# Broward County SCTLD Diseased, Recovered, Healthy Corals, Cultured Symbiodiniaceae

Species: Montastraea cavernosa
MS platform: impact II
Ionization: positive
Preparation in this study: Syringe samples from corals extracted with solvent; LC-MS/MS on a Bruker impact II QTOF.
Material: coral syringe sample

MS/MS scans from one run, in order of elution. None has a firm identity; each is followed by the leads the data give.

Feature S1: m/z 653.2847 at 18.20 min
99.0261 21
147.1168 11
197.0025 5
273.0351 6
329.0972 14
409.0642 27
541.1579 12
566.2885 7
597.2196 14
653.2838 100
Mass differences fit C4H8 to 597.2196. Small ions: 147.1168 C11H15+. No formula scored well. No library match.

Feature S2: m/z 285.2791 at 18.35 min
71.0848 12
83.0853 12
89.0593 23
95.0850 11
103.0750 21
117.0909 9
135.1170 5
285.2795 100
Tentatively stearic acid, CCCCCCCCCCCCCCCCCC(=O)O or a related isomer (C18H36O2, [M+H]+).
Chance of each structure for C18H36O2 [M+H]+: 0.53 stearic acid, CCCCCCCCCCCCCCCCCC(=O)O; 0.03 7,15-dimethylhexadecanoic acid, CC(C)CCCCCCCC(C)CCCCCC(=O)O; 0.03 10,15-dimethylhexadecanoic acid, CC(C)CCCCC(C)CCCCCCCCC(=O)O; 0.41 not listed
Fragment ions: 71.0848 C5H11+; 83.0853 C6H11+; 95.0850 C7H11+ (loss of C11H26O2); 103.0750 C5H11O2+ (loss of C13H26); 117.0909 C6H13O2+ (loss of C12H24); 135.1170 C10H15+ (loss of C8H22O2); 285.2795 C18H37O2+ precursor

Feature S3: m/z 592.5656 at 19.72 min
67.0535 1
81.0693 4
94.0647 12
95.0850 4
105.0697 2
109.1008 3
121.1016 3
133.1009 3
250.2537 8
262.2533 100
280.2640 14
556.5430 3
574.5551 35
A weak lead: Cer 38:2;O2, C38H73NO3, [M+H]+.
Fragment ions: 94.0647 C6H8N+; 250.2537 C17H32N+; 262.2533 C18H32N+; 280.2640 C18H34NO+; 574.5551 C38H72NO2+ (loss of H2O)

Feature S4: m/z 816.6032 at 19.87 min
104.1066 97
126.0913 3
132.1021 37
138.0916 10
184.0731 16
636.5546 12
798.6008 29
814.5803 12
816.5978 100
Small ions: 138.0916 C8H12NO+, 132.1021 C6H14NO2+, 104.1066 C5H14NO+. No formula scored well. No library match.

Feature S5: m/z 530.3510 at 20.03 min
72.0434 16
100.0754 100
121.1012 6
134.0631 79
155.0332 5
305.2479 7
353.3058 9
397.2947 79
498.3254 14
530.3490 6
Mass differences fit CH4O to 498.3254. Formula candidates: C28H52NO6S+ (score 0.68, explains 100%). Top candidate: [M+H]+ of C28H51NO6S. Under C28H52NO6S+: main product ions: 498.3254 C27H48NO5S+, 397.2947 C23H41O5+, 353.3058 C22H41O3+, 305.2479 C20H33O2+, 155.0332 C7H7O4+, 134.0631 C5H12NOS+, 121.1012 C9H13+, 100.0754 C5H10NO+, 72.0434 C3H6NO+. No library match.

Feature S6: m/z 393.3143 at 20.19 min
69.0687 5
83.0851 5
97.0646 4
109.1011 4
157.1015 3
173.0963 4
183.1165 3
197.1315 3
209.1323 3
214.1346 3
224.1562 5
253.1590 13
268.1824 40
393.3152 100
[M+H]+ of C28H40O; best candidate, uncertain: Ergosta-4,6,8(14),22-tetraen-3-one, CC(C)C(C)C=CC(C)C1CCC2=C3C=CC4=CC(=O)CCC4(C)C3CCC21C.
Chance of each structure for C28H40O [M+H]+: 0.63 Ergosta-4,6,8(14),22-tetraen-3-one, CC(C)C(C)C=CC(C)C1CCC2=C3C=CC4=CC(=O)CCC4(C)C3CCC21C; 0.37 not listed
Fragment ions: 69.0687 C5H9+; 83.0851 C6H11+; 97.0646 C6H9O+; 109.1011 C8H13+; 157.1015 C12H13+; 173.0963 C12H13O+; 183.1165 C14H15+; 197.1315 C15H17+ (loss of C13H24O); 209.1323 C16H17+ (loss of C12H24O); 224.1562 C17H20+•; 253.1590 C18H21O+ (loss of C10H20); 268.1824 C19H24O+•; 393.3152 C28H41O+ precursor
